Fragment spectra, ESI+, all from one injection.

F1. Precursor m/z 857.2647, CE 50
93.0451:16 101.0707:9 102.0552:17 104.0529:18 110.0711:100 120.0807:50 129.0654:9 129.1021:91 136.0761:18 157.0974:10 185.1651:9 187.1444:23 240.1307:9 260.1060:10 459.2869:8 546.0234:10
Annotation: Fragments with one fitting formula: 157.0974 C7H13N2O2+, 129.1021 C6H13N2O+, 129.0654 C5H9N2O2+, 120.0807 C8H10N+, 110.0711 C5H8N3+, 102.0552 C4H8NO2+, 101.0707 C4H9N2O+, 93.0451 C5H5N2+. No confident formula. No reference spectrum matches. The spectrum may be mixed. RT 16.5 min.

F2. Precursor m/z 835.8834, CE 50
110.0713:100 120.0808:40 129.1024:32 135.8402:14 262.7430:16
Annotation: Fragments with one fitting formula: 129.1024 C6H13N2O+, 120.0808 C8H10N+, 110.0713 C5H8N3+. No confident formula. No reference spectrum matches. The spectrum may be mixed. RT 16.5 min.

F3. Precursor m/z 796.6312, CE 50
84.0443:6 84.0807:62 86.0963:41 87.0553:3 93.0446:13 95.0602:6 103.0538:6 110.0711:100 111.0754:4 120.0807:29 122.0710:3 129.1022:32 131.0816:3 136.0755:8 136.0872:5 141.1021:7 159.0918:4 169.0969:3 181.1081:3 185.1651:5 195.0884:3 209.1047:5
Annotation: Fragments with one fitting formula: 141.1021 C7H13N2O+, 136.0755 C8H10NO+, 129.1022 C6H13N2O+, 120.0807 C8H10N+, 110.0711 C5H8N3+, 103.0538 C8H7+, 95.0602 C5H7N2+, 93.0446 C5H5N2+, 86.0963 C5H12N+, 84.0807 C5H10N+, 84.0443 C4H6NO+. No confident formula. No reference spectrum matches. RT 16.6 min.

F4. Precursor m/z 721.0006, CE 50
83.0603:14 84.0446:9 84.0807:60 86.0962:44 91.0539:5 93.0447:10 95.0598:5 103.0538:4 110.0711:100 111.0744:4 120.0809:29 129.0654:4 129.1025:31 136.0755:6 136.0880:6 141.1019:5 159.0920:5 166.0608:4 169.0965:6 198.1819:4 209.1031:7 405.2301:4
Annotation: Fragments with one fitting formula: 141.1019 C7H13N2O+, 136.0755 C8H10NO+, 129.1025 C6H13N2O+, 120.0809 C8H10N+, 110.0711 C5H8N3+, 93.0447 C5H5N2+, 86.0962 C5H12N+, 84.0807 C5H10N+, 84.0446 C4H6NO+, 83.0603 C4H7N2+. No confident formula. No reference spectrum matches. The spectrum may be mixed. RT 16.6 min.

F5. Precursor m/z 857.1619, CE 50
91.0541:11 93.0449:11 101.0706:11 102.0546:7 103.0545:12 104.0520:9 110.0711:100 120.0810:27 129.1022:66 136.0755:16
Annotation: Fragments with one fitting formula: 136.0755 C8H10NO+, 129.1022 C6H13N2O+, 120.0810 C8H10N+, 110.0711 C5H8N3+, 103.0545 C8H7+, 102.0546 C4H8NO2+, 101.0706 C4H9N2O+, 93.0449 C5H5N2+, 91.0541 C7H7+. No confident formula. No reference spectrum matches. RT 16.7 min.

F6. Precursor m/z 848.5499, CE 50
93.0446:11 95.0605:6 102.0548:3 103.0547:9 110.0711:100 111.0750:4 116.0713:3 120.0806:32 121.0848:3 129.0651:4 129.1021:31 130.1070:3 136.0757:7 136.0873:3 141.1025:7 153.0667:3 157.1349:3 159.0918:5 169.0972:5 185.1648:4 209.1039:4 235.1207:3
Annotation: Fragments with one fitting formula: 159.0918 C10H11N2+, 141.1025 C7H13N2O+, 136.0757 C8H10NO+, 129.1021 C6H13N2O+, 120.0806 C8H10N+, 110.0711 C5H8N3+, 95.0605 C5H7N2+, 93.0446 C5H5N2+. No confident formula. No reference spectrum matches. The spectrum may be mixed. RT 16.7 min.

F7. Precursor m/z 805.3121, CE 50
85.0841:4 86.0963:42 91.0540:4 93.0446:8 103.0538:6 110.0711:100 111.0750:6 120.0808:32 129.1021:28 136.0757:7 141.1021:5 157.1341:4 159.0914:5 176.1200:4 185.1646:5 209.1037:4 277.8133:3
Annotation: Fragments with one fitting formula: 136.0757 C8H10NO+, 129.1021 C6H13N2O+, 120.0808 C8H10N+, 110.0711 C5H8N3+, 103.0538 C8H7+, 93.0446 C5H5N2+, 86.0963 C5H12N+. No confident formula. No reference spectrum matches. The spectrum may be mixed. RT 16.7 min.

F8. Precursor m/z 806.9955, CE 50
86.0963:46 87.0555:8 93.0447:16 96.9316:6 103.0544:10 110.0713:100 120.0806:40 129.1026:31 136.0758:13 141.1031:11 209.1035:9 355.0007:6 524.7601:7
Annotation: Fragments with one fitting formula: 136.0758 C8H10NO+, 120.0806 C8H10N+, 110.0713 C5H8N3+, 103.0544 C8H7+, 93.0447 C5H5N2+, 87.0555 C3H7N2O+, 86.0963 C5H12N+. No confident formula. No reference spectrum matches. The spectrum may be mixed. RT 16.8 min.

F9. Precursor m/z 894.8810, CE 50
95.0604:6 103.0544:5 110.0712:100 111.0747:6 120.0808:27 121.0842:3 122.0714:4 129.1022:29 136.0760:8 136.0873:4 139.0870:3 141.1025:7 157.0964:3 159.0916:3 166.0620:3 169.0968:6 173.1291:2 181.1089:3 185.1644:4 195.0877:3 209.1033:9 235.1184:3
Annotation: Fragments with one fitting formula: 169.0968 C8H13N2O2+, 141.1025 C7H13N2O+, 136.0760 C8H10NO+, 129.1022 C6H13N2O+, 120.0808 C8H10N+, 110.0712 C5H8N3+, 103.0544 C8H7+, 95.0604 C5H7N2+. No confident formula. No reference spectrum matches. The spectrum may be mixed. RT 16.8 min.

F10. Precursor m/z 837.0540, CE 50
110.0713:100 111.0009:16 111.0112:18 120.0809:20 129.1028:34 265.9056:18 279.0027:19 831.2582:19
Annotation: Fragments with one fitting formula: 120.0809 C8H10N+, 110.0713 C5H8N3+. No confident formula. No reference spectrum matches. The spectrum may be mixed. RT 16.9 min.

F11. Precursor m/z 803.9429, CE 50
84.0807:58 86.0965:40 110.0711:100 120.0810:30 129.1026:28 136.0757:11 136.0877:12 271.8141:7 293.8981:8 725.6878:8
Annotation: Fragments with one fitting formula: 136.0757 C8H10NO+, 129.1026 C6H13N2O+, 120.0810 C8H10N+, 110.0711 C5H8N3+, 86.0965 C5H12N+, 84.0807 C5H10N+. No confident formula. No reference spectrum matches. The spectrum may be mixed. RT 17.0 min.

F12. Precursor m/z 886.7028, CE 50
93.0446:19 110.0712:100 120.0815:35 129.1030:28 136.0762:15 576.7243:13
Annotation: Fragments with one fitting formula: 110.0712 C5H8N3+, 93.0446 C5H5N2+. No confident formula. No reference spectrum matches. RT 17.1 min.

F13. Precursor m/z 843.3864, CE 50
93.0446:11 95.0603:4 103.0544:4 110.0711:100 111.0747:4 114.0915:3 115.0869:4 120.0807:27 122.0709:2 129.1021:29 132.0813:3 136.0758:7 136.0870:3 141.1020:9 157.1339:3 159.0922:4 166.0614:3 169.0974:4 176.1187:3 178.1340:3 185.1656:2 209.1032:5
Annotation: Fragments with one fitting formula: 141.1020 C7H13N2O+, 136.0758 C8H10NO+, 129.1021 C6H13N2O+, 120.0807 C8H10N+, 110.0711 C5H8N3+, 93.0446 C5H5N2+. No confident formula. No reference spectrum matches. The spectrum may be mixed. RT 17.1 min.

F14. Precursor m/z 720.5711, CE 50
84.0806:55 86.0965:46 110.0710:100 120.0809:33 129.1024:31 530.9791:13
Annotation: Fragments with one fitting formula: 129.1024 C6H13N2O+, 120.0809 C8H10N+, 110.0710 C5H8N3+, 86.0965 C5H12N+, 84.0806 C5H10N+. No confident formula. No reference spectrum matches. RT 17.1 min.

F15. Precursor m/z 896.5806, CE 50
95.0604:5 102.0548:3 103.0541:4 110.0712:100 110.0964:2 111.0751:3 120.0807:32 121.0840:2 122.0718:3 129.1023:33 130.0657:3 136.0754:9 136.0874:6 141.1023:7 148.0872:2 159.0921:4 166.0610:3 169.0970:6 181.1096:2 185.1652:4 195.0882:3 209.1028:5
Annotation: Fragments with one fitting formula: 169.0970 C8H13N2O2+, 141.1023 C7H13N2O+, 136.0754 C8H10NO+, 129.1023 C6H13N2O+, 120.0807 C8H10N+, 110.0712 C5H8N3+. No confident formula. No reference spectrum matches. The spectrum may be mixed. RT 17.2 min.

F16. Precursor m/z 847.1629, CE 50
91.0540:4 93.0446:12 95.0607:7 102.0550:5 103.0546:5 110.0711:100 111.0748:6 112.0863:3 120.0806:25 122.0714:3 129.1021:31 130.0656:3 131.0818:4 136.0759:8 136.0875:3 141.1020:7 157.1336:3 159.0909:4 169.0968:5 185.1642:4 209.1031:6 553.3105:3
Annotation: Fragments with one fitting formula: 141.1020 C7H13N2O+, 136.0759 C8H10NO+, 129.1021 C6H13N2O+, 120.0806 C8H10N+, 110.0711 C5H8N3+, 95.0607 C5H7N2+, 93.0446 C5H5N2+. No confident formula. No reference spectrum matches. The spectrum may be mixed. RT 17.3 min.

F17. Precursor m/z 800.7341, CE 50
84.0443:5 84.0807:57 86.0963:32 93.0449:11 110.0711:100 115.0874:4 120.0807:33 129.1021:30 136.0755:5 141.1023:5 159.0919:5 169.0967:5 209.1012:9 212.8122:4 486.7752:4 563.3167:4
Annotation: Fragments with one fitting formula: 169.0967 C8H13N2O2+, 159.0919 C10H11N2+, 136.0755 C8H10NO+, 129.1021 C6H13N2O+, 120.0807 C8H10N+, 110.0711 C5H8N3+, 93.0449 C5H5N2+, 86.0963 C5H12N+, 84.0807 C5H10N+. No confident formula. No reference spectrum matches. The spectrum may be mixed. RT 17.3 min.

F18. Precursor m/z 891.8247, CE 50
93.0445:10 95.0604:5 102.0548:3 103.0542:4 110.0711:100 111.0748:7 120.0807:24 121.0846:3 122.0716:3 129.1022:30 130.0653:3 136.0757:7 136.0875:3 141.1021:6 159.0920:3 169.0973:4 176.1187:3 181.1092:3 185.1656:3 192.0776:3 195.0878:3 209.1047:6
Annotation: Fragments with one fitting formula: 141.1021 C7H13N2O+, 136.0757 C8H10NO+, 129.1022 C6H13N2O+, 120.0807 C8H10N+, 110.0711 C5H8N3+, 95.0604 C5H7N2+, 93.0445 C5H5N2+. No confident formula. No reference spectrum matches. The spectrum may be mixed. RT 17.3 min.

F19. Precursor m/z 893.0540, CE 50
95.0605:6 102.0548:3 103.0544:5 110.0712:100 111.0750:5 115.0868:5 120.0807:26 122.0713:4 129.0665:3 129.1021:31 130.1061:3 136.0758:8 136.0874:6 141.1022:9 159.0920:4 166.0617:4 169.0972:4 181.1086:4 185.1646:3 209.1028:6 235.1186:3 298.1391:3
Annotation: Fragments with one fitting formula: 141.1022 C7H13N2O+, 136.0758 C8H10NO+, 129.1021 C6H13N2O+, 120.0807 C8H10N+, 110.0712 C5H8N3+, 103.0544 C8H7+, 95.0605 C5H7N2+. No confident formula. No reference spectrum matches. The spectrum may be mixed. RT 17.3 min.

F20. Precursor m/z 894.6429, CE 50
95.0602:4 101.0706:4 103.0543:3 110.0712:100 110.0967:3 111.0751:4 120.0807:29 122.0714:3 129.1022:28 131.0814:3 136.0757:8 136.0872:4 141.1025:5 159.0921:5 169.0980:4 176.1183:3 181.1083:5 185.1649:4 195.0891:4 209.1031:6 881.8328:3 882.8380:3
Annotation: Fragments with one fitting formula: 141.1025 C7H13N2O+, 136.0757 C8H10NO+, 129.1022 C6H13N2O+, 120.0807 C8H10N+, 110.0712 C5H8N3+. No confident formula. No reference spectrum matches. The spectrum may be mixed. RT 17.3 min.

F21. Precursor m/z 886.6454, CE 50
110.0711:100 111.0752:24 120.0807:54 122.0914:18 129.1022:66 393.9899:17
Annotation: Fragments with one fitting formula: 129.1022 C6H13N2O+, 120.0807 C8H10N+, 110.0711 C5H8N3+. No confident formula. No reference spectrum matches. The spectrum may be mixed. RT 17.4 min.

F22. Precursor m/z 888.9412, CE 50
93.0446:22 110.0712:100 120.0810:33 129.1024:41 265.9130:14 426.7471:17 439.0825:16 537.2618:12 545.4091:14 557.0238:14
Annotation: Fragments with one fitting formula: 129.1024 C6H13N2O+, 120.0810 C8H10N+, 110.0712 C5H8N3+, 93.0446 C5H5N2+. No confident formula. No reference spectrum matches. The spectrum may be mixed. RT 17.4 min.

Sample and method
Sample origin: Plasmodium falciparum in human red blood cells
Instrument: Thermo Orbitrap Exploris 240
Health: infected
Treatment: vehicle (DMSO)
Strain: PfD7-GFP
Material: red blood cells
Time: 8 h
This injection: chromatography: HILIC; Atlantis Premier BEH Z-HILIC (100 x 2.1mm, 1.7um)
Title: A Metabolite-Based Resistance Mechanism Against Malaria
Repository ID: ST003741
